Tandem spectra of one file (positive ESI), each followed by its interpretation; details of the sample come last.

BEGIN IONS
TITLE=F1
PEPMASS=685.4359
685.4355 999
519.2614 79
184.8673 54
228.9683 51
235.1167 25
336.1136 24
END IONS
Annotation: Tentatively Tris(2,4-di-tert-butylphenyl)phosphate, CC(C)(C)c1ccc(OP(=O)(Oc2ccc(C(C)(C)C)cc2C(C)(C)C)Oc2ccc(C(C)(C)C)cc2C(C)(C)C)c(C(C)(C)C)c1 (C42H63O4P, [M+Na]+). This ion alone may not settle the call. tR 6.5 min.
Annotated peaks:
- m/z 685.4355 C42H63NaO4P+ precursor
- m/z 519.2614 C30H41NaO4P+ loss of C12H22

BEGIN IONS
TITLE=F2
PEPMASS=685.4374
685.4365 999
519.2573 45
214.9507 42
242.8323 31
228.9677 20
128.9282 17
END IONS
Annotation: Tentative composition C42H63NaO4P+. This ion alone may not settle the call. tR 6.5 min.

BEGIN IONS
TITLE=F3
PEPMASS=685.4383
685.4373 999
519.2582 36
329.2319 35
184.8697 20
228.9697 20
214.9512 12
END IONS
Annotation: Tentative composition C42H63NaO4P+. This ion alone may not settle the call. tR 6.6 min.

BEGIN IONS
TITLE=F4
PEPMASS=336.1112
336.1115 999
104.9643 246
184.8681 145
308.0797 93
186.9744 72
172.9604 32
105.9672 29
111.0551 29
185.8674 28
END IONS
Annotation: Mass differences fit C2H4 to 308.0797. Small ions: 111.0551 C5H7N2O+. tR 6.9 min.

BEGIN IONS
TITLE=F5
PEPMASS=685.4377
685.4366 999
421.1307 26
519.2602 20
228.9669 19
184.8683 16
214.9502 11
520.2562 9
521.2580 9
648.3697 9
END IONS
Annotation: Tentative composition C42H63NaO4P+. This ion alone may not settle the call. tR 6.9 min.

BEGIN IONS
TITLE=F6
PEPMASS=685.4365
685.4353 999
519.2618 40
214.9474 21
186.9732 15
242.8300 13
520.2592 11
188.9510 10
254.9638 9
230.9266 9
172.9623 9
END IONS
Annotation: Tentative composition C42H63NaO4P+. This ion alone may not settle the call. tR 6.9 min.

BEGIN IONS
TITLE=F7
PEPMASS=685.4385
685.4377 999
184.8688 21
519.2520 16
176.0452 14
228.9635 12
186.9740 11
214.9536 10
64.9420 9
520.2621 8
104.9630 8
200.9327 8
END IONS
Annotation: Tentative composition C42H63NaO4P+. This ion alone may not settle the call. tR 6.9 min.

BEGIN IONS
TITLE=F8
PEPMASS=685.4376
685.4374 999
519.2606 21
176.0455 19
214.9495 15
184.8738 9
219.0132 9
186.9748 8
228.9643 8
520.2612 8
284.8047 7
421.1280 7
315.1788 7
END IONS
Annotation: The ion is C42H63NaO4P+. This ion alone may not settle the call. tR 7.0 min.

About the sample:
Acquired on: impact HD
Run type: pooled QC
Project: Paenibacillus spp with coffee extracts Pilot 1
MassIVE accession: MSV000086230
